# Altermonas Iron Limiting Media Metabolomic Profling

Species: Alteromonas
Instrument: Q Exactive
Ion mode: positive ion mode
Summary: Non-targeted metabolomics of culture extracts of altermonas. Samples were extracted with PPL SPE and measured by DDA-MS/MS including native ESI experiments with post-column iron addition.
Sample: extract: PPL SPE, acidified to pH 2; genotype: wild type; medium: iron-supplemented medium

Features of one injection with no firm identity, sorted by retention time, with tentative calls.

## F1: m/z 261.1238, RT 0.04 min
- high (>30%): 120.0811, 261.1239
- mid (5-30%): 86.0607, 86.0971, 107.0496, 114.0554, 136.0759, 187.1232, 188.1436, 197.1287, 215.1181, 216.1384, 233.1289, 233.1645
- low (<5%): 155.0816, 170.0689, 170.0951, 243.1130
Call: Likely cyclo(-L-Phe-D-6-Hyp), O=C1C(Cc2ccccc2)N=C(O)C2(O)CCCN12 or a close isomer (C14H16N2O3, [M+H]+). Likely class: Carboxylic acids and derivatives. (p = 0.72).
Peaks: 86.0607 C4H8NO+; 86.0971 C5H12N+; 107.0496 C7H7O+; 114.0554 C5H8NO2+; 120.0811 C8H10N+; 136.0759 C8H10NO+; 187.1232 C12H15N2+ loss of C2H2O3; 215.1181 C13H15N2O+ loss of CH2O2; 233.1289 C13H17N2O2+ loss of CO; 243.1130 C14H15N2O2+ loss of H2O; 261.1239 C14H17N2O3+ (precursor)
Candidates for C14H16N2O3 [M+H]+, with the chance of each: cyclo(Phe-4-Hyp), O=C1C(Cc2ccccc2)N=C(O)C2CC(O)CN12: 30%; cyclo(-L-Phe-D-6-Hyp), O=C1C(Cc2ccccc2)N=C(O)C2(O)CCCN12: 22%; O=C1NC(Cc2ccccc2)C(=O)N2CCC(O)C12: 8%; 3S-hydroxylcyclo(S-Pro-S-Phe), O=C1NC(Cc2ccccc2)C(=O)N2C(O)CCC12: 6%; not listed: 34%

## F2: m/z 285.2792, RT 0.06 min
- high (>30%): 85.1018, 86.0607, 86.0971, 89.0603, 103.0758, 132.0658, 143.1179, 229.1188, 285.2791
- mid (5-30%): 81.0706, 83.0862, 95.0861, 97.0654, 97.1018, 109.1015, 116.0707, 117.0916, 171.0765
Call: Fragments with one fitting formula: 117.0916 C6H13O2+, 103.0758 C5H11O2+, 97.1018 C7H13+, 89.0603 C4H9O2+, 85.1018 C6H13+, 83.0862 C6H11+, 81.0706 C6H9+. Often a marker: 89.0603 (polyethylene glycol unit); isomers are possible. Formula: undetermined. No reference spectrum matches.

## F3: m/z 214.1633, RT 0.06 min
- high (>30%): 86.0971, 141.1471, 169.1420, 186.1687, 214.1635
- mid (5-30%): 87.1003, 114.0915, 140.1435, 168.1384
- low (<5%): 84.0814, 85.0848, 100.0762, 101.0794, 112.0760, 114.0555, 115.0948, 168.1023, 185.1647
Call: Neutral losses: CO to 186.1687, CH3NO to 169.1420. Fragments with one fitting formula: 140.1435 C9H18N+, 86.0971 C5H12N+, 84.0814 C5H10N+. Often a marker: 86.0971 (leucine or isoleucine immonium); isomers are possible. Formula: undetermined. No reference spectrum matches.
